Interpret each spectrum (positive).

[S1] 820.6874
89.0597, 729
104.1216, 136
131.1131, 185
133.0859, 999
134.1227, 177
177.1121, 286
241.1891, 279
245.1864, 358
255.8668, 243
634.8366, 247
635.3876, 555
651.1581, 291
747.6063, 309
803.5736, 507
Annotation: Low-mass fragments fit 89.0597 C4H9O2+. Often a marker: 89.0597 (polyethylene glycol unit); isomers are possible. Eluted at 334 s. Energy setting: 35.

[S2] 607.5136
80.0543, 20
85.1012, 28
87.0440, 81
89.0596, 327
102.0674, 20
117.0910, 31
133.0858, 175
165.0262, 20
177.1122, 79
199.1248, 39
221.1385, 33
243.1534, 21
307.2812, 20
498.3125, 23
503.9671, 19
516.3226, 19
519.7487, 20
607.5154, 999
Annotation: Ion formula probably C34H71O8+. The spectrum may be mixed. Eluted at 333 s. Energy setting: 35.
Peak assignments: m/z 607.5154 precursor | m/z 117.0910 C6H13O2+ | m/z 87.0440 C4H7O2+ | m/z 85.1012 C6H13+
Structure candidates for C34H70O8 [M+H]+, most likely first: CCCCCCCCCCCCCCCCCCCCOCCOCCOCCOCCOCCOCCOCCO (in silico) 0.17 | other 0.83

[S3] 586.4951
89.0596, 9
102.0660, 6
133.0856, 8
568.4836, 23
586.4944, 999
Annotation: Ion formula probably C36H64N3O3+. This scan alone may not settle the call. Eluted at 333 s. Energy setting: 35.
Peak assignments: m/z 586.4944 precursor | m/z 568.4836 C36H62N3O2+ (H2O lost) | m/z 102.0660 C3H8N3O+

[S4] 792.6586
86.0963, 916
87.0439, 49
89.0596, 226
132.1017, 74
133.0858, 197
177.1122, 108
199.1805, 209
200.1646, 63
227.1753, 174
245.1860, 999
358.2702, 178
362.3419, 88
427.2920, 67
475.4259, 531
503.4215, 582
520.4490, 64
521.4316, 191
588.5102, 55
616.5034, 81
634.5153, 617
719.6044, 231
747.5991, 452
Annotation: Losses from the precursor: C2H7N to 747.5991. Low-mass fragments fit 132.1017 C6H14NO2+, 89.0596 C4H9O2+, 86.0963 C5H12N+. Often a marker: 89.0596 (polyethylene glycol unit), 86.0963 (leucine or isoleucine immonium); isomers are possible. The spectrum may be mixed. Eluted at 335 s. Energy setting: 35.

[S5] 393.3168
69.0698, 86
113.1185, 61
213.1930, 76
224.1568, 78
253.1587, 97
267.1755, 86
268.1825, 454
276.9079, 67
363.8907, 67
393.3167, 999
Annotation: Low-mass fragments fit 69.0698 C5H9+. Eluted at 336 s. Energy setting: 35.

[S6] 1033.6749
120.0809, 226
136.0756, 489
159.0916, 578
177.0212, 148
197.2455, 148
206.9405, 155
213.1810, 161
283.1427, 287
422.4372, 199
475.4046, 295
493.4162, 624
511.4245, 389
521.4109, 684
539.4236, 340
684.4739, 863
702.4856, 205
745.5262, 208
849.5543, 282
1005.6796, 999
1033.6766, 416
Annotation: Losses from the precursor: CO to 1005.6796. Low-mass fragments fit 159.0916 C10H11N2+, 136.0756 C8H10NO+, 120.0809 C8H10N+. Often a marker: 159.0916 (tryptophan immonium), 136.0756 (tyrosine immonium), 120.0809 (phenylalanine immonium); isomers are possible. Eluted at 338 s. Energy setting: 35.

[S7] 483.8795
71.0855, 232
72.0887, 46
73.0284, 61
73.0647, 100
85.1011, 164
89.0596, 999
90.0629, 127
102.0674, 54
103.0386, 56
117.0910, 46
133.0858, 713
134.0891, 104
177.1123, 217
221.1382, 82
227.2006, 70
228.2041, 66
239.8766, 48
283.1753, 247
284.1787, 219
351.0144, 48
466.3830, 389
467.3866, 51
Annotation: Low-mass fragments fit 103.0386 C4H7O3+, 89.0596 C4H9O2+, 85.1011 C6H13+, 73.0647 C4H9O+, 73.0284 C3H5O2+, 71.0855 C5H11+. Often a marker: 89.0596 (polyethylene glycol unit); isomers are possible. The spectrum may be mixed. Eluted at 333 s. Energy setting: 35.

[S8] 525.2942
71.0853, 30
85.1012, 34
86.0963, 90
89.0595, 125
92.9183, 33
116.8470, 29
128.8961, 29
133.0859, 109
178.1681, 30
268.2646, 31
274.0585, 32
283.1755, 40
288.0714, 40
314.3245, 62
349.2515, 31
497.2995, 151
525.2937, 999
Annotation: Ranked ion formulas (unconfirmed): C28H42N2NaO6+ 0.21. Losses from the precursor: CO to 497.2995. Low-mass fragments fit 89.0595 C4H9O2+, 86.0963 C5H12N+, 85.1012 C6H13+, 71.0853 C5H11+. Often a marker: 89.0595 (polyethylene glycol unit), 86.0963 (leucine or isoleucine immonium); isomers are possible. The spectrum may be mixed. Eluted at 337 s. Energy setting: 35.

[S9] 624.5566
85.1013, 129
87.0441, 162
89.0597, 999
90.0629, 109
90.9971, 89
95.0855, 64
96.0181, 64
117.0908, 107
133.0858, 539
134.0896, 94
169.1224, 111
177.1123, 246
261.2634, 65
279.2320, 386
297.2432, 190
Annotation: Low-mass fragments fit 169.1224 C10H17O2+, 117.0908 C6H13O2+, 95.0855 C7H11+, 89.0597 C4H9O2+, 87.0441 C4H7O2+, 85.1013 C6H13+. Often a marker: 89.0597 (polyethylene glycol unit); isomers are possible. The spectrum may be mixed. Eluted at 334 s. Energy setting: 35.

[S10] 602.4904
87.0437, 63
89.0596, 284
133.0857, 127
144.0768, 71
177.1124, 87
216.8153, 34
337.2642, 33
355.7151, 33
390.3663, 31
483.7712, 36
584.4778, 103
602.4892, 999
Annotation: Losses from the precursor: H2O to 584.4778. Low-mass fragments fit 144.0768 C5H10N3O2+, 89.0596 C4H9O2+, 87.0437 C4H7O2+. Often a marker: 89.0596 (polyethylene glycol unit); isomers are possible. The spectrum may be mixed. Eluted at 335 s. Energy setting: 35.

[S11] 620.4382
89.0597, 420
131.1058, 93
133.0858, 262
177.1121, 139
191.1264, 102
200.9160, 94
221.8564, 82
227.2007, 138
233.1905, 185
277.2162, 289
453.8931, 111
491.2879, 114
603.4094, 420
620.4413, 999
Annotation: Low-mass fragments fit 89.0597 C4H9O2+. Often a marker: 89.0597 (polyethylene glycol unit); isomers are possible. Eluted at 333 s. Energy setting: 35.

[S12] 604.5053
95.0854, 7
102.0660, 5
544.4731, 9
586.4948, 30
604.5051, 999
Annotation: Ion formula probably C36H66N3O4+. This ion alone may not settle the call. Eluted at 337 s. Energy setting: 35.
Peak assignments: m/z 604.5051 precursor | m/z 586.4948 C36H64N3O3+ (H2O lost) | m/z 544.4731 C35H62NO3+ (CH4N2O lost) | m/z 102.0660 C3H8N3O+ | m/z 95.0854 C7H11+

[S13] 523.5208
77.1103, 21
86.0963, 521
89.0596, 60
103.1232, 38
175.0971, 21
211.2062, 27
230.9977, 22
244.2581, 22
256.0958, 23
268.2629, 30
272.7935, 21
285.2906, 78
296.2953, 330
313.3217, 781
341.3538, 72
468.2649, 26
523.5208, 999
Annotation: [M+H]+ of C33H66N2O2; a weak lead is N-[5-(tetradecanoylamino)pentyl]tetradecanamide, CCCCCCCCCCCCCC(=O)NCCCCCNC(=O)CCCCCCCCCCCCC or something close to it. Class: Fatty Acyls. Eluted at 337 s. Energy setting: 35.
Peak assignments: m/z 523.5208 precursor | m/z 313.3217 C19H41N2O+ | m/z 296.2953 C19H38NO+ | m/z 285.2906 C17H37N2O+ | m/z 103.1232 C5H15N2+ | m/z 86.0963 C5H12N+
Structure candidates for C33H66N2O2 [M+H]+, most likely first: N-[5-(tetradecanoylamino)pentyl]tetradecanamide, CCCCCCCCCCCCCC(=O)NCCCCCNC(=O)CCCCCCCCCCCCC 0.57 | other 0.43

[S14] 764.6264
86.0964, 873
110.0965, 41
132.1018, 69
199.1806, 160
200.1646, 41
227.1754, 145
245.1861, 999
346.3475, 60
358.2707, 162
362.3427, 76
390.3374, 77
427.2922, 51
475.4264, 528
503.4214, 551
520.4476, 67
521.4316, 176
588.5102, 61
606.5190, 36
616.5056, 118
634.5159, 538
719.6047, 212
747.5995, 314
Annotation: Ion formula probably C43H82N5O6+. Eluted at 332 s. Energy setting: 35.
Peak assignments: m/z 747.5995 C43H79N4O6+ (NH3 lost) | m/z 719.6047 C42H79N4O5+ (CH3NO lost) | m/z 634.5159 C37H68N3O5+ (C6H14N2O lost) | m/z 616.5056 C37H66N3O4+ (C6H16N2O2 lost) | m/z 588.5102 C36H66N3O3+ (C7H16N2O3 lost) | m/z 521.4316 C31H57N2O4+ | m/z 520.4476 C31H58N3O3+ | m/z 503.4214 C31H55N2O3+ | m/z 475.4264 C30H55N2O2+ | m/z 427.2922 C21H39N4O5+ | m/z 390.3374 C25H44NO2+ | m/z 362.3427 C24H44NO+ | m/z 358.2707 C18H36N3O4+ | m/z 346.3475 C24H44N+ | m/z 245.1861 C12H25N2O3+ | m/z 227.1754 C12H23N2O2+ | m/z 200.1646 C11H22NO2+ | m/z 199.1806 C11H23N2O+ | m/z 132.1018 C6H14NO2+ | m/z 110.0965 C7H12N+ | m/z 86.0964 C5H12N+

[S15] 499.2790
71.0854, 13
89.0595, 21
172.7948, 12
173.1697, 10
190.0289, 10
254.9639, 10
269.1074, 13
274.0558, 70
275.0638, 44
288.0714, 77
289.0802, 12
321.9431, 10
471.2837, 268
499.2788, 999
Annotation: Losses from the precursor: CO to 471.2837. Low-mass fragments fit 89.0595 C4H9O2+. Eluted at 332 s. Energy setting: 35.

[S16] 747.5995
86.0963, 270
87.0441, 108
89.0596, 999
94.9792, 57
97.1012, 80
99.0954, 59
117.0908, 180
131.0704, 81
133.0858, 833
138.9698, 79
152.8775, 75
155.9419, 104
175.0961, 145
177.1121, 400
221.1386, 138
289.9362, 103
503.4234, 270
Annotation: Low-mass fragments fit 131.0704 C6H11O3+, 117.0908 C6H13O2+, 97.1012 C7H13+, 89.0596 C4H9O2+, 87.0441 C4H7O2+, 86.0963 C5H12N+. Often a marker: 89.0596 (polyethylene glycol unit), 86.0963 (leucine or isoleucine immonium); isomers are possible. The spectrum may be mixed. Eluted at 335 s. Energy setting: 35.

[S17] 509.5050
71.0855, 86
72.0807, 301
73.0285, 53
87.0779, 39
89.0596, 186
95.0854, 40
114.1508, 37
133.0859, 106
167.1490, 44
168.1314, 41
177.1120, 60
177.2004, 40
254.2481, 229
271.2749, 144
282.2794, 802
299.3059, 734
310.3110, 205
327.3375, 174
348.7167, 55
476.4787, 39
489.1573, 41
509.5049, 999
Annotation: Ion formula probably C32H65N2O2+. This spectrum alone may not be enough to confirm it. The spectrum may be mixed. Eluted at 337 s. Energy setting: 35.
Peak assignments: m/z 509.5049 precursor | m/z 327.3375 C20H43N2O+ (C12H22O lost) | m/z 310.3110 C20H40NO+ (C12H25NO lost) | m/z 299.3059 C18H39N2O+ | m/z 282.2794 C18H36NO+ | m/z 271.2749 C16H35N2O+ | m/z 254.2481 C16H32NO+ | m/z 95.0854 C7H11+ | m/z 73.0285 C3H5O2+ | m/z 72.0807 C4H10N+ | m/z 71.0855 C5H11+
Structure candidates for C32H64N2O2 [M+H]+, most likely first: N-[2-(tetradecanoylamino)ethyl]hexadecanamide, CCCCCCCCCCCCCCCC(=O)NCCNC(=O)CCCCCCCCCCCCC 0.38 | other 0.62

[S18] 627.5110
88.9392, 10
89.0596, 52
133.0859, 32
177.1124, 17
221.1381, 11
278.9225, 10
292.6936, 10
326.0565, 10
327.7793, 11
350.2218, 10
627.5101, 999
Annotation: Low-mass fragments fit 89.0596 C4H9O2+. Often a marker: 89.0596 (polyethylene glycol unit); isomers are possible. The spectrum may be mixed. Eluted at 332 s. Energy setting: 35.

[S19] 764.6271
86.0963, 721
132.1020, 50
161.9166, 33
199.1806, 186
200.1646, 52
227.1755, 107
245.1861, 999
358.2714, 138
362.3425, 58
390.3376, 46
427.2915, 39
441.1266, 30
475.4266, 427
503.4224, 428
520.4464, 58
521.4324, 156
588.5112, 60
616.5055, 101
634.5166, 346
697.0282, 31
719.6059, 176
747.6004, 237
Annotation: Ion formula probably C43H82N5O6+. Eluted at 336 s. Energy setting: 35.
Peak assignments: m/z 747.6004 C43H79N4O6+ (NH3 lost) | m/z 719.6059 C42H79N4O5+ (CH3NO lost) | m/z 616.5055 C37H66N3O4+ (C6H16N2O2 lost) | m/z 521.4324 C31H57N2O4+ | m/z 520.4464 C31H58N3O3+ | m/z 475.4266 C30H55N2O2+ | m/z 390.3376 C25H44NO2+ | m/z 362.3425 C24H44NO+ | m/z 245.1861 C12H25N2O3+ | m/z 227.1755 C12H23N2O2+ | m/z 200.1646 C11H22NO2+ | m/z 199.1806 C11H23N2O+ | m/z 132.1020 C6H14NO2+ | m/z 86.0963 C5H12N+

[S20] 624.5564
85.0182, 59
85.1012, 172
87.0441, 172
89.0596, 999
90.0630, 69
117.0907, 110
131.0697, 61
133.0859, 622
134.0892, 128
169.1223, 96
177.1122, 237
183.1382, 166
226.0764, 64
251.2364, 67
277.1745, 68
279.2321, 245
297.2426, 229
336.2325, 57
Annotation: Low-mass fragments fit 169.1223 C10H17O2+, 117.0907 C6H13O2+, 89.0596 C4H9O2+, 87.0441 C4H7O2+, 85.1012 C6H13+. Often a marker: 89.0596 (polyethylene glycol unit); isomers are possible. The spectrum may be mixed. Eluted at 338 s. Energy setting: 35.

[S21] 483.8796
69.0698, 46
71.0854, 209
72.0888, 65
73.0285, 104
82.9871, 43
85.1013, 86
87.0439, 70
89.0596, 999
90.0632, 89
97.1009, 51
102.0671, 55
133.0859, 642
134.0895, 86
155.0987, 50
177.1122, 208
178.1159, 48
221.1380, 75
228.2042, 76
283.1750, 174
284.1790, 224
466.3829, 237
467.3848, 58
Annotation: Low-mass fragments fit 97.1009 C7H13+, 89.0596 C4H9O2+, 87.0439 C4H7O2+, 85.1013 C6H13+, 73.0285 C3H5O2+, 71.0854 C5H11+. Often a marker: 89.0596 (polyethylene glycol unit); isomers are possible. The spectrum may be mixed. Eluted at 336 s. Energy setting: 35.

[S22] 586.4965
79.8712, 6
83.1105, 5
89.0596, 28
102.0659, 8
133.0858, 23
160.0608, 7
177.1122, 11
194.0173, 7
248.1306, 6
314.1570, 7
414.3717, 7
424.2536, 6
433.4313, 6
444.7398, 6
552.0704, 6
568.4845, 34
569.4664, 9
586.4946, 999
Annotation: Ion formula probably C36H64N3O3+. This scan alone may not settle the call. Eluted at 336 s. Energy setting: 35.
Peak assignments: m/z 586.4946 precursor | m/z 569.4664 C36H61N2O3+ (NH3 lost) | m/z 568.4845 C36H62N3O2+ (H2O lost) | m/z 414.3717 C28H48NO+ (C8H16N2O2 lost) | m/z 248.1306 C17H16N2+• | m/z 102.0659 C3H8N3O+

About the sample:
Sample origin: Homo sapiens
Instrument: Obitrap ID-X Tribrid
Material: tibial bone
Method: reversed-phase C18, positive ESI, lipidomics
Clinical group: deceased body donor
Decomposition stage: Skeletonised
Time: 834 days post-mortem
Dataset: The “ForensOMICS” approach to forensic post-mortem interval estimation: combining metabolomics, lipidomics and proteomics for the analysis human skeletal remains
